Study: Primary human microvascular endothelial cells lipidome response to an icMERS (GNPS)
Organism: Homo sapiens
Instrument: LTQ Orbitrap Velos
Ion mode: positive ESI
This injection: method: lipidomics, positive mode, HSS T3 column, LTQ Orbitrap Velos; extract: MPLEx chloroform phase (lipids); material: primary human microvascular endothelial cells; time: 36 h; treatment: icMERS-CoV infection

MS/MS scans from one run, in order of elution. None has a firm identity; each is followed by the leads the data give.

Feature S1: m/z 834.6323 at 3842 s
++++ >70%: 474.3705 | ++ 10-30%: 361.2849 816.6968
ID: Ion formula probably C49H89NO7P+.
Peak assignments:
  361.2849 = C20H42O3P+
  474.3705 = C26H53NO4P+

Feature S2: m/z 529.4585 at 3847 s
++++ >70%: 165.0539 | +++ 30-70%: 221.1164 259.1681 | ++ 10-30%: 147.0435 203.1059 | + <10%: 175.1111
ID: Tentatively CCCCCCCCCCCCCCCCCCOC(=O)C=Cc1cc(C(C)(C)C)c(O)c(C(C)(C)C)c1 or a related isomer (C35H60O3, [M+H]+).
Peak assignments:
  147.0435 = C9H7O2+
  165.0539 = C9H9O3+
  175.1111 = C12H15O+
  203.1059 = C13H15O2+
  221.1164 = C13H17O3+
  259.1681 = C17H23O2+
Chance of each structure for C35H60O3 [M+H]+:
  0.70 CCCCCCCCCCCCCCCCCCOC(=O)C=Cc1cc(C(C)(C)C)c(O)c(C(C)(C)C)c1
  0.30 something else

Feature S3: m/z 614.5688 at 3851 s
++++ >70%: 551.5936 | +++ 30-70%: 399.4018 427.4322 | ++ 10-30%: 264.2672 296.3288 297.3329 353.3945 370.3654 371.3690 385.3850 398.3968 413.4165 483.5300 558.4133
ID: Ion formula probably C37H76NO5+. A better scan would help confirm this.

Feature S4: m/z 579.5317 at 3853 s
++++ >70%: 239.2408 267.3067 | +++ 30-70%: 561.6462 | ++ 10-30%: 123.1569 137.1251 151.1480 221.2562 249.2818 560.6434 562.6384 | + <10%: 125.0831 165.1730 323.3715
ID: Composition C37H71O4+; not identified further. A better scan would help confirm this.

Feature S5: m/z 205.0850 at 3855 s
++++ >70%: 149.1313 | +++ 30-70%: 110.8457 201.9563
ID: Ion formula probably C12H13O3+.

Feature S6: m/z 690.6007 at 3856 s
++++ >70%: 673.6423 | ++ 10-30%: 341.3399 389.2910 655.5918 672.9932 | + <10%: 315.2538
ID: Likely inorganic or metal-containing ion.

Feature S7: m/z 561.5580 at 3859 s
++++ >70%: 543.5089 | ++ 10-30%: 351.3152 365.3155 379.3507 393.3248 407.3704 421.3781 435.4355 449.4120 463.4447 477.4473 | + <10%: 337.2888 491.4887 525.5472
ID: Ion formula probably C38H73O2+. A better scan would help confirm this. Much of the strong signal is not assigned to this ion.

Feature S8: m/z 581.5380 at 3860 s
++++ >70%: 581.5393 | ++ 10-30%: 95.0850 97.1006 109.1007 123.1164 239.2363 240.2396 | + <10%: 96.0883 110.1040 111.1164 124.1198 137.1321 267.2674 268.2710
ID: Ion formula probably C37H71O4+. What was isolated is the M+2 isotope of that ion.

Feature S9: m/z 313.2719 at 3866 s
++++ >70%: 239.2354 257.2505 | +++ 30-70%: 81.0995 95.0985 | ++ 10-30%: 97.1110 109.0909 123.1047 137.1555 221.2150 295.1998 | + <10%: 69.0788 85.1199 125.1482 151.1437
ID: Ion formula probably C19H37O3+.

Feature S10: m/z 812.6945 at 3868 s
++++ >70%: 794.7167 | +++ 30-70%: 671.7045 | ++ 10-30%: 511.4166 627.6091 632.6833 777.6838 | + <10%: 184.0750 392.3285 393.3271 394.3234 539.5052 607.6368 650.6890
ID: Composition C48H94NO8+; not identified further. A better scan would help confirm this.

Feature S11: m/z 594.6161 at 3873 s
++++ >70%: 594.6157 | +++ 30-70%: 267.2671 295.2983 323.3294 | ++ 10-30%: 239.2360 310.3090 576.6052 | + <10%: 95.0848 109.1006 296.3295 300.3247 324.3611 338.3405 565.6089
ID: Ion formula probably C39H80NO2+. A better scan would help confirm this.
Peak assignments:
  95.0848 = C7H11+
  109.1006 = C8H13+
  239.2360 = C16H31O+
  267.2671 = C18H35O+
  295.2983 = C20H39O+
  296.3295 = C20H42N+
  300.3247 = C19H42NO+
  310.3090 = C20H40NO+
  323.3294 = C22H43O+
  324.3611 = C22H46N+
  338.3405 = C22H44NO+
  576.6052 = C39H78NO+
  594.6157 = C39H80NO2+ (precursor)

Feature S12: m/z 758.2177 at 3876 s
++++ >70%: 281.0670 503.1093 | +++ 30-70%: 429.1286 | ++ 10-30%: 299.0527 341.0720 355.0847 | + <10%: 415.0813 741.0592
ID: Likely siloxane background ion. A better scan would help confirm this.

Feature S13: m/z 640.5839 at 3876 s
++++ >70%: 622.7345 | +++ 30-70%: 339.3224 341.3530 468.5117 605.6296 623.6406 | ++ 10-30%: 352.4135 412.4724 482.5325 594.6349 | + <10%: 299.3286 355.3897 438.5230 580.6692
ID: Ion formula probably C39H78NO5+. Much of the strong signal is not assigned to this ion.

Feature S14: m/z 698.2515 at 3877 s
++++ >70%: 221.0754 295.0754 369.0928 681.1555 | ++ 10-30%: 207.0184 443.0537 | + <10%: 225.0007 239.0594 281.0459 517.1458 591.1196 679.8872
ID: Likely siloxane background ion. A better scan would help confirm this.

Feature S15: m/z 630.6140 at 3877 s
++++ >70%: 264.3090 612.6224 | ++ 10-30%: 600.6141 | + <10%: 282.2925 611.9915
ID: Composition C42H80NO2+; not identified further. A better scan would help confirm this. Much of the strong signal is not assigned to this ion.
